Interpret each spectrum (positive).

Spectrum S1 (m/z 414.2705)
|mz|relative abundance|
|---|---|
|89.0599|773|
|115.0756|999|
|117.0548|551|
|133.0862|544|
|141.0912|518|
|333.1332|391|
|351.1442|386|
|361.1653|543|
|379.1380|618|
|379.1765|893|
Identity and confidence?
Composition C18H40NO9+; not identified further. A better scan would help confirm this. Some main peaks are unassigned, so the spectrum may be mixed. Retention time: 5.5 min.

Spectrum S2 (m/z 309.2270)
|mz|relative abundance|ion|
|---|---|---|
|115.0756|57|C6H11O2+ (C9H22O4 lost)|
|117.0912|999|C6H13O2+ (C9H20O4 lost)|
|157.1015|51|C12H13+ (C3H20O6 lost)|
|175.1333|167|C9H19O3+ (C6H14O3 lost)|
|203.1068|62||
|231.1013|51||
|245.1172|60||
|249.0331|109||
|291.1238|73||
|309.2235|73||
What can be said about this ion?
Tentatively PPG (5), CC(O)COC(C)COC(C)COC(C)COC(C)CO or a related isomer (C15H32O6, [M+H]+). Retention time: 5.4 min.

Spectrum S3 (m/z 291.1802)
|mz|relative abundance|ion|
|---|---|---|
|101.0598|434|C5H9O2+ (C9H18O4 lost)|
|111.0441|488|C6H7O2+ (C8H20O4 lost)|
|129.0547|785|C6H9O3+ (C8H18O3 lost)|
|145.0497|83|C6H9O4+ (C8H18O2 lost)|
|147.0653|999|C6H11O4+ (C8H16O2 lost)|
|153.0548|67|C8H9O3+ (C6H18O3 lost)|
|191.1432|133|C13H19O+ (CH8O5 lost)|
|201.1119|64|C10H17O4+ (C4H10O2 lost)|
|219.1384|140|C14H19O2+ (H8O4 lost)|
|237.1487|484|C14H21O3+ (3 H2O lost)|
Identity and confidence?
C14H27O6+; most likely C14H26O6 as [M+H]+. No structure assigned. Likely class: Fatty Acyls. A better scan would help confirm this. Retention time: 5.5 min.

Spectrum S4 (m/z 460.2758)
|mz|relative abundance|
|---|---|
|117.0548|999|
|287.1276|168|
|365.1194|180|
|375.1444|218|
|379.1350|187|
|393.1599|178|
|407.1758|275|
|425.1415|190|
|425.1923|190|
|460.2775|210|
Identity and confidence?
Tentatively COC(=O)COCCOCCOCCOCCOCCOCCOCCOCCO or a related isomer (C19H38O11, [M+NH4]+). Some main peaks are unassigned, so the spectrum may be mixed. Retention time: 5.4 min.

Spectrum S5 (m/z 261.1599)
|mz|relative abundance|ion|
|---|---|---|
|101.0598|123|C5H9O2+ (C10H12N2 lost)|
|130.0866|135|C6H12NO2+ (C9H9N lost)|
|131.0896|102||
|140.0708|83|C7H10NO2+ (C8H11N lost)|
|141.0745|107||
|173.0990|129||
|187.1143|121||
|205.1267|158||
|229.1262|118||
|261.1610|999|precursor|
Which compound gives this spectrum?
Composition C15H21N2O2+; not identified further. Another ion of the same compound would help confirm this. Retention time: 5.3 min.

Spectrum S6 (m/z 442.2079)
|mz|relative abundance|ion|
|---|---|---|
|99.0807|445|C6H11O+|
|329.1388|477|C19H21O5+ (C2H11NO4 lost)|
|343.1545|512|C20H23O5+ (CH9NO4 lost)|
|347.1496|434|C19H23O6+ (C2H9NO3 lost)|
|361.1280|423|C19H21O7+ (C2H11NO2 lost)|
|361.1654|615|C20H25O6+ (CH7NO3 lost)|
|379.1345|414||
|389.1620|781||
|407.1317|569||
|407.1772|999||
Which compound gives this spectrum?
C21H32NO9+; most likely C21H28O9 as [M+NH4]+. No structure assigned. Retention time: 5.4 min.

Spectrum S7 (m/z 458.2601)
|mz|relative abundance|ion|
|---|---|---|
|89.0599|387|C4H9O2+|
|101.0599|434|C5H9O2+|
|103.0391|403|C4H7O3+|
|104.1071|193||
|117.0548|999|C5H9O3+|
|127.0755|213|C7H11O2+|
|133.0861|307|C6H13O3+|
|141.0911|235|C8H13O2+|
|157.0862|281|C8H13O3+|
|184.0735|244|C9H12O4+•|
Identity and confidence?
C19H40NO11+; most likely C19H36O11 as [M+NH4]+. No structure assigned. Retention time: 5.3 min.

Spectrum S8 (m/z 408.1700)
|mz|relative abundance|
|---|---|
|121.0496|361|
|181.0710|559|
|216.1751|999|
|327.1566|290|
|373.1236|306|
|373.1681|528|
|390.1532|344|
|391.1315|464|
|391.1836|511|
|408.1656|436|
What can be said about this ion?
By mass alone: 121.0496 C4H9O4+. Retention time: 5.4 min.

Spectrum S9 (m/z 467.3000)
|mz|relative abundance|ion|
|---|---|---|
|89.0599|999||
|95.0493|342|C6H7O+|
|107.0856|277|C8H11+|
|109.0649|312|C7H9O+|
|119.0858|286|C9H11+|
|133.0860|716||
|145.1014|282|C11H13+|
|431.1690|288||
|447.3496|402||
|450.1804|277||
What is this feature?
Tentative composition C26H43O7+. A better scan would help confirm this. Retention time: 5.4 min.

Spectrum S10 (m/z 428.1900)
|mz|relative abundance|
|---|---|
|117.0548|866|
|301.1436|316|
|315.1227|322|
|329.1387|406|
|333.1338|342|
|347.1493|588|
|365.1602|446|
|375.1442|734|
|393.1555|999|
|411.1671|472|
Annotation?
By mass alone: 117.0548 C5H9O3+. Retention time: 5.2 min.

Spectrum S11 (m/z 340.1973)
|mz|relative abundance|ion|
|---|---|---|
|89.0598|265|C4H9O2+|
|100.1122|367||
|117.0547|539|C5H9O3+|
|127.0755|999|C7H11O2+|
|182.1542|168|C11H20NO+ (C3H10O7 lost)|
|210.1491|260|C12H20NO2+ (C2H10O6 lost)|
|227.1757|234||
|276.7279|212||
|305.1385|151||
|323.1482|195||
Annotation?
Tentative composition C14H30NO8+. A better scan would help confirm this. Retention time: 5.4 min.

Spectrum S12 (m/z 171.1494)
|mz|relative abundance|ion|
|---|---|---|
|83.0856|128|C6H11+ (C3H8N2O lost)|
|89.0709|786|C3H9N2O+ (C6H10 lost)|
|171.1491|999|precursor|
What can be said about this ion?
C9H19N2O+; most likely C9H18N2O as [M+H]+. No structure assigned. Retention time: 5.5 min.
Structure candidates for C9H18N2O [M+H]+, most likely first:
2-amino-N-cyclohexylpropanamide, CC(N)C(=O)NC1CCCCC1 (8%)
2-(methylamino)-N-(1-methylcyclopentyl)acetamide, CNCC(=O)NC1(C)CCCC1 (4%)
1-Cyclohexyl-3-ethylurea, CCNC(=O)NC1CCCCC1 (4%)
not listed (84%)

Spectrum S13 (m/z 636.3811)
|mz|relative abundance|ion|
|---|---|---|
|87.0443|62|C4H7O2+|
|89.0599|368|C4H9O2+ (*CCOCCO)|
|117.0548|999|C5H9O3+|
|131.0705|26||
|133.0861|275|C6H13O3+ (*CCOCCOCCO)|
|161.0812|98|C7H13O4+|
|177.1125|85|C8H17O4+ (*CCOCCOCCOCCO)|
|324.1229|28||
Which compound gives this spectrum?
Likely COC(=O)COCCOCCOCCOCCOCCOCCOCCOCCOCCOCCOCCOCCO (C27H54O15, [M+NH4]+). Likely class: Carboxylic acids and derivatives. Retention time: 5.3 min.
Structure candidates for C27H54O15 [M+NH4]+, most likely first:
COC(=O)COCCOCCOCCOCCOCCOCCOCCOCCOCCOCCOCCOCCO (74%)
O=C(O)CCOCCOCCOCCOCCOCCOCCOCCOCCOCCOCCOCCOCCO (6%)
not listed (20%)

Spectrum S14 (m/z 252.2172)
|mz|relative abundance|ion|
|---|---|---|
|97.0649|255|C6H9O+ (C6H21NO3 lost)|
|101.0600|83|C5H9O2+ (C7H21NO2 lost)|
|113.0598|340|C6H9O2+ (C6H21NO2 lost)|
|115.0755|538|C6H11O2+ (C6H19NO2 lost)|
|117.0547|555|C5H9O3+ (C7H21NO lost)|
|129.0911|999|C7H13O2+ (C5H17NO2 lost)|
|141.0910|84||
|203.1279|321||
|220.0974|147||
|234.1118|82||
Annotation?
C12H30NO4+; most likely C12H26O4 as [M+NH4]+. No structure assigned. Likely class: Organooxygen compounds. A better scan would help confirm this. Retention time: 5.3 min.

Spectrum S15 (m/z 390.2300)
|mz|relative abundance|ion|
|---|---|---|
|81.0701|38||
|85.0286|999|C4H5O2+|
|95.0856|94|C7H11+|
|144.1021|75|C7H14NO2+|
|145.0497|279|C6H9O4+|
|151.1483|64|C11H19+|
|169.1588|49|C11H21O+|
|220.1335|54|C13H18NO2+ (C9H14O3 lost)|
|346.2375|44|C21H32NO3+ (CO2 lost)|
|390.2274|564|precursor|
Annotation?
Tentative composition C22H32NO5+. Retention time: 5.3 min.

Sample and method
Source given for the study: environmental samples
MS platform: Q Exactive
Study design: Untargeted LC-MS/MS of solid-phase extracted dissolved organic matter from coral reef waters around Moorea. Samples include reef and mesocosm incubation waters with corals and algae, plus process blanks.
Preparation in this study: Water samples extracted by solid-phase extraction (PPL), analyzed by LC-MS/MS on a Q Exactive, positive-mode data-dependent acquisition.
Extract: solid-phase extraction (PPL)
Material: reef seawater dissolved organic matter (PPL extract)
Setting: coral reef, Moorea
Title: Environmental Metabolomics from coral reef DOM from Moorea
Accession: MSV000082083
